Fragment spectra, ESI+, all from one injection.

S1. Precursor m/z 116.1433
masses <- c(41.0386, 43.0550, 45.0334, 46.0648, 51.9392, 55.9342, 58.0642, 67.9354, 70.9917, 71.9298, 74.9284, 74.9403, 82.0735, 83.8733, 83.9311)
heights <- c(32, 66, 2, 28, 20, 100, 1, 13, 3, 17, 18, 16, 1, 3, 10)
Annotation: Likely formula C7H17N ([M+H]+, ion C7H18N+). Much of the strong signal is not assigned to this ion.

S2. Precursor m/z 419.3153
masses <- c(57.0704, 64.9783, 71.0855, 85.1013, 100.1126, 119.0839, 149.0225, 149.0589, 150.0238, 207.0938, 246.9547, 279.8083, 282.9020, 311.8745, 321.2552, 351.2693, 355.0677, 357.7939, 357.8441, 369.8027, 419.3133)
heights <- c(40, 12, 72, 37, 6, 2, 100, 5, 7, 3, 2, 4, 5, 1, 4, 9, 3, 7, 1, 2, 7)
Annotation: Formula candidates: C26H43O4+, score 0.88. If right, neutral C26H42O4, [M+H]+. Under C26H43O4+: fragments: 149.0589 C9H9O2+, 149.0225 C8H5O3+, 85.1013 C6H13+, 71.0855 C5H11+, 57.0704 C4H9+.

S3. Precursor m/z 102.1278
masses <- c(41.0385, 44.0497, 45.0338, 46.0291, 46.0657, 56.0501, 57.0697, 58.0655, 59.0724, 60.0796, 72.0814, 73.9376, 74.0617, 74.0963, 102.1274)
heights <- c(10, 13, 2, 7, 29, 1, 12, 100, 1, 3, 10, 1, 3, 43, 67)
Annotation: Likely Triethylamine, CCN(CC)CC (C6H15N, [M+H]+). Class: Organonitrogen compounds. Estimated probability 0.80.
Chance of each structure for C6H15N [M+H]+: Triethylamine, CCN(CC)CC, p=0.80 | none of these, p=0.20
Peak assignments: 102.1274 C6H16N+ precursor | 74.0963 C4H12N+ (loss of C2H4) | 72.0814 C4H10N+ (loss of C2H6) | 58.0655 C3H8N+ (loss of C3H8) | 57.0697 C4H9+ (loss of C2H7N) | 46.0657 C2H8N+ (loss of C4H8) | 44.0497 C2H6N+ (loss of C4H10) | 41.0385 C3H5+ (loss of C3H11N)

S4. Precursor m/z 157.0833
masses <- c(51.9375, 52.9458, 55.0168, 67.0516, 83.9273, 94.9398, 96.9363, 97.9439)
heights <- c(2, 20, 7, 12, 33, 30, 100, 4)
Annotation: Reads as inorganic or metal-containing ion. Estimated probability 0.80.

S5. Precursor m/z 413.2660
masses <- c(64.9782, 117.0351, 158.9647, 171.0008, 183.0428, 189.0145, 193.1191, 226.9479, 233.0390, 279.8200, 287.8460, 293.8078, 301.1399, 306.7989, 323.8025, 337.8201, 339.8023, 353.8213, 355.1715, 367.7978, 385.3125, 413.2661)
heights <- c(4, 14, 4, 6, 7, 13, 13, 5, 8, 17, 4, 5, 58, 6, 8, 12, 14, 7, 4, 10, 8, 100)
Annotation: [M+Na]+ of C24H38O4; a weak lead is Dioctyl Phthalate, CCCCCCCCOC(=O)c1ccccc1C(=O)OCCCCCCCC or something close to it.

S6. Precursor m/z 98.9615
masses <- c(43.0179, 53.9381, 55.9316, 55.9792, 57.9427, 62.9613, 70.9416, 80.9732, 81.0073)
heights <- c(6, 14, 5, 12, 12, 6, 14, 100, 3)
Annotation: Reads as inorganic or metal-containing ion. Estimated probability 0.80.

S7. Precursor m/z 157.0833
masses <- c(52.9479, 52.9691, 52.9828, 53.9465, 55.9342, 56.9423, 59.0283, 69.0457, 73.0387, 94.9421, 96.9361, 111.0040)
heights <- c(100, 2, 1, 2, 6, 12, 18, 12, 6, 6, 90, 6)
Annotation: Reads as inorganic or metal-containing ion. Estimated probability 0.80.

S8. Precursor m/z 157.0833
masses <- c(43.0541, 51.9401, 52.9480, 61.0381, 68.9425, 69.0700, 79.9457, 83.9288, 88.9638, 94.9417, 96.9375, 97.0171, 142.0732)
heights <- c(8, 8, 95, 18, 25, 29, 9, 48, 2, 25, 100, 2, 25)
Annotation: Reads as inorganic or metal-containing ion. Estimated probability 0.80.

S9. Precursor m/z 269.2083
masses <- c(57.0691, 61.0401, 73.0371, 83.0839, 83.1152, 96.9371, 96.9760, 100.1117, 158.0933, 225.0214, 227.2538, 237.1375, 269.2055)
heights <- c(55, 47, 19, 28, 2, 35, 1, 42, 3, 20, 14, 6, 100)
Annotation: By mass alone: 57.0691 C4H9+.

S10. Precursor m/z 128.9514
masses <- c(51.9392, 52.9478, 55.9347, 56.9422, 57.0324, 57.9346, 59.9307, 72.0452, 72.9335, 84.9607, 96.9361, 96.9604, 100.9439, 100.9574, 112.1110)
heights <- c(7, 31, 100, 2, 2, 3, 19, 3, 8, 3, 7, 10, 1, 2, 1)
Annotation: Reads as inorganic or metal-containing ion. Estimated probability 0.80.

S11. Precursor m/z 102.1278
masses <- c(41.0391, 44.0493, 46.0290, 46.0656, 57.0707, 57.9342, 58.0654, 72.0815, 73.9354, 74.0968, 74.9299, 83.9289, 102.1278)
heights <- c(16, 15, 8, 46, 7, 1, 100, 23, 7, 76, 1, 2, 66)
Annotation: Likely Triethylamine, CCN(CC)CC (C6H15N, [M+H]+). Class: Organonitrogen compounds. Estimated probability 0.80.
Chance of each structure for C6H15N [M+H]+: Triethylamine, CCN(CC)CC, p=0.80 | none of these, p=0.20
Peak assignments: 102.1278 C6H16N+ precursor | 74.0968 C4H12N+ (loss of C2H4) | 72.0815 C4H10N+ (loss of C2H6) | 58.0654 C3H8N+ (loss of C3H8) | 46.0656 C2H8N+ (loss of C4H8) | 44.0493 C2H6N+ (loss of C4H10) | 41.0391 C3H5+ (loss of C3H11N)

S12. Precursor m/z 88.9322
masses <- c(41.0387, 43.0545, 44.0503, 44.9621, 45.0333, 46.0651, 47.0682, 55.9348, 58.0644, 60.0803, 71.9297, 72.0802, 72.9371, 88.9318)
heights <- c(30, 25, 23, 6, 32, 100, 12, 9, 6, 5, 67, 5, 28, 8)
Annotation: Reads as iron adduct ion (FeHO2+). Estimated probability 0.97.

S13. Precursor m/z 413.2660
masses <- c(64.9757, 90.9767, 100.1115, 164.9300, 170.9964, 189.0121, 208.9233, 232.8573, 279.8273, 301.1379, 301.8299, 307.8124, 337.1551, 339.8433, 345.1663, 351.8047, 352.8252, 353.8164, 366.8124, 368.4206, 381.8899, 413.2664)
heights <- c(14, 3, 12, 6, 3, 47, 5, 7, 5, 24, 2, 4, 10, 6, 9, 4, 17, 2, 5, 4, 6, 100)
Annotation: Ion formula probably C24H38NaO4+. Much of the strong signal is not assigned to this ion.

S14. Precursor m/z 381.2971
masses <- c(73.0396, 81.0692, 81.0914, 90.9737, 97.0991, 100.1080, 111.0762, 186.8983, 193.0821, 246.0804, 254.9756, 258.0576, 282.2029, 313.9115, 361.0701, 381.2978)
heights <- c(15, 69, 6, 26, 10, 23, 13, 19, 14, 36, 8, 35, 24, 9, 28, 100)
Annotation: By mass alone: 81.0692 C6H9+, 73.0396 C2H5N2O+.

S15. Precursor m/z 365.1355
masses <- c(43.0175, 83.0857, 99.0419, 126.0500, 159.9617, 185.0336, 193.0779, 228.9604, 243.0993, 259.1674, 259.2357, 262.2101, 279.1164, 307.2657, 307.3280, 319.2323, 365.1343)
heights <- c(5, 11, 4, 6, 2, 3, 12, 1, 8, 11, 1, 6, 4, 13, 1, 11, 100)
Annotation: By mass alone: 83.0857 C6H11+, 43.0175 C2H3O+.

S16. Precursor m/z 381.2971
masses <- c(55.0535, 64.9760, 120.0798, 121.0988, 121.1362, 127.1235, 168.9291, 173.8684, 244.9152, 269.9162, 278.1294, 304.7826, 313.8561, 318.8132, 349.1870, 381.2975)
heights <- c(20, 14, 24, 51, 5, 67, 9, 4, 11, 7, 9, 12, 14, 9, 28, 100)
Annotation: By mass alone: 120.0798 C8H10N+, 55.0535 C4H7+. Commonly read as 120.0798 (phenylalanine immonium), though other structures fit.

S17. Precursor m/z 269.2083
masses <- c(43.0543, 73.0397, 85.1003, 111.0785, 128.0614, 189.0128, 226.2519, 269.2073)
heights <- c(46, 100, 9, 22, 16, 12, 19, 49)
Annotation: By mass alone: 85.1003 C6H13+, 43.0543 C3H7+.

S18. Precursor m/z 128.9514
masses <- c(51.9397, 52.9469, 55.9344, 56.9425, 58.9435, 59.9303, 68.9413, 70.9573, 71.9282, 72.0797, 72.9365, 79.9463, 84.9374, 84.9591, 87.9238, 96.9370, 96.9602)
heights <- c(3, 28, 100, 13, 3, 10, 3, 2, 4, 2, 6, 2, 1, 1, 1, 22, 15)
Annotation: Reads as inorganic or metal-containing ion. Estimated probability 0.80.

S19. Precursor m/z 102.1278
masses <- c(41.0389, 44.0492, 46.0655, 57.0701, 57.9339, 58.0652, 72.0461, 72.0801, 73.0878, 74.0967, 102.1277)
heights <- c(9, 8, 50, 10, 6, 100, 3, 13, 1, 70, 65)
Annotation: Likely Triethylamine, CCN(CC)CC (C6H15N, [M+H]+). Class: Organonitrogen compounds. Estimated probability 0.80.
Chance of each structure for C6H15N [M+H]+: Triethylamine, CCN(CC)CC, p=0.80 | none of these, p=0.20
Peak assignments: 102.1277 C6H16N+ precursor | 74.0967 C4H12N+ (loss of C2H4) | 72.0801 C4H10N+ (loss of C2H6) | 58.0652 C3H8N+ (loss of C3H8) | 57.0701 C4H9+ (loss of C2H7N) | 46.0655 C2H8N+ (loss of C4H8) | 44.0492 C2H6N+ (loss of C4H10) | 41.0389 C3H5+ (loss of C3H11N)

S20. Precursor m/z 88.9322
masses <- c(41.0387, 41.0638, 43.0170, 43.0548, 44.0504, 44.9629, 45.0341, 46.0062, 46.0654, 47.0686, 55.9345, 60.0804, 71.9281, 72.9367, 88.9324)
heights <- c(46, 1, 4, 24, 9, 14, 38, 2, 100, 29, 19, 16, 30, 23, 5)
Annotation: Reads as iron adduct ion (FeHO2+). Estimated probability 0.97.

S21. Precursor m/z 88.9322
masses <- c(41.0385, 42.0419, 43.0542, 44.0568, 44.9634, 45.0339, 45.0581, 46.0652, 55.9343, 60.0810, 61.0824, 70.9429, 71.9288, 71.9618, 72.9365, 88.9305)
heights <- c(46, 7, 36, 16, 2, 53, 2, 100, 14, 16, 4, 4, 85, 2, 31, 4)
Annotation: Reads as iron adduct ion (FeHO2+). Estimated probability 0.97.

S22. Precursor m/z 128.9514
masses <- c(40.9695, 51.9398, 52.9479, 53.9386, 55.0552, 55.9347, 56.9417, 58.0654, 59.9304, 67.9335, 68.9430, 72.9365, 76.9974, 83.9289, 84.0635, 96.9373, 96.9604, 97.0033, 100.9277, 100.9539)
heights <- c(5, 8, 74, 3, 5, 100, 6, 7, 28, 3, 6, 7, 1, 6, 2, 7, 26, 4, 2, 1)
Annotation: Reads as inorganic or metal-containing ion. Estimated probability 0.80.

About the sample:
Organism or sample type: Homo sapiens
Instrument: 6545 Q-TOF LC/MS
Project: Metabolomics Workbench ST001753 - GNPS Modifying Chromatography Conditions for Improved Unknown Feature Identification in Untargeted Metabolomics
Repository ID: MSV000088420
